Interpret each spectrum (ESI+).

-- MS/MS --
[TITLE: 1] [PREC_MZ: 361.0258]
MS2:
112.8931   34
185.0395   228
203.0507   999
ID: Reads as inorganic or metal-containing ion. A better scan would help confirm this. (p = 0.76). Retention time: 0.2 min.

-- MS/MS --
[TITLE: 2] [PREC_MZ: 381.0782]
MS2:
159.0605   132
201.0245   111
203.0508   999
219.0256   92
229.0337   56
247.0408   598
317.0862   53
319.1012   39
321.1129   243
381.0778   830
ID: The ion is C15H18NaO10+. A better scan would help confirm this. Retention time: 0.2 min.

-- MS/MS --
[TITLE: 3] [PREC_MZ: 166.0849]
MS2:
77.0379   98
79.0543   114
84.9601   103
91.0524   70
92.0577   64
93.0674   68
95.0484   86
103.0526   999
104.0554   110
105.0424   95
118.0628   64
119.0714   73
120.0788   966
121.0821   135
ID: Precursor loses CH2O2 to 120.0788. Small ions: 79.0543 C6H7+, 77.0379 C6H5+. No formula scored well. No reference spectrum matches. Retention time: 0.5 min.

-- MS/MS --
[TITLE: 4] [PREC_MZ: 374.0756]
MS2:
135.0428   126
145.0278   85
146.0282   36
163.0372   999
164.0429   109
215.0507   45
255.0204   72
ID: Tentative formulas, best first: C13H17N3O8P+ (100% of fragment height). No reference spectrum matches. Retention time: 2.4 min.

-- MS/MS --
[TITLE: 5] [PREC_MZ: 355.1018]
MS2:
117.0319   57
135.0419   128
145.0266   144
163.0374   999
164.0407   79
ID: Best ion formula, uncertain: C16H19O9+. This ion alone may not settle the call. Retention time: 2.5 min.

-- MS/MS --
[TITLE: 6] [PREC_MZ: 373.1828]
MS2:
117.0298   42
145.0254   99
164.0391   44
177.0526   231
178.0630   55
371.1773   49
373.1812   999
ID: Best ion formula, uncertain: C16H30NaO8+. This ion alone may not settle the call. (p = 0.83). Retention time: 3.0 min.
Peak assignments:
- 178.0630 = C10H10O3+•

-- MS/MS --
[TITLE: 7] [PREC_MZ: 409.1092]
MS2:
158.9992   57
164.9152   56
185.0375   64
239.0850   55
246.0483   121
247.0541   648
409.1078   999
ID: The ion is C17H22NaO10+. A better scan would help confirm this. Retention time: 3.2 min.

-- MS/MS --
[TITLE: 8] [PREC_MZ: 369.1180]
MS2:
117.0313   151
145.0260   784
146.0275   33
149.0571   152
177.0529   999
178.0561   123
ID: Best ion formula, uncertain: C17H21O9+. A better scan would help confirm this. Some main peaks are unassigned, so the spectrum may be mixed. Retention time: 3.5 min.

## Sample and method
Source given for the study: food metagenome
Mass spectrometer: maXis
This injection: method: C18 reverse phase UHPLC, ESI positive, Bruker maXis impact HD; material: not entered
Study: GFOP - Food - Beverage - Data set 1
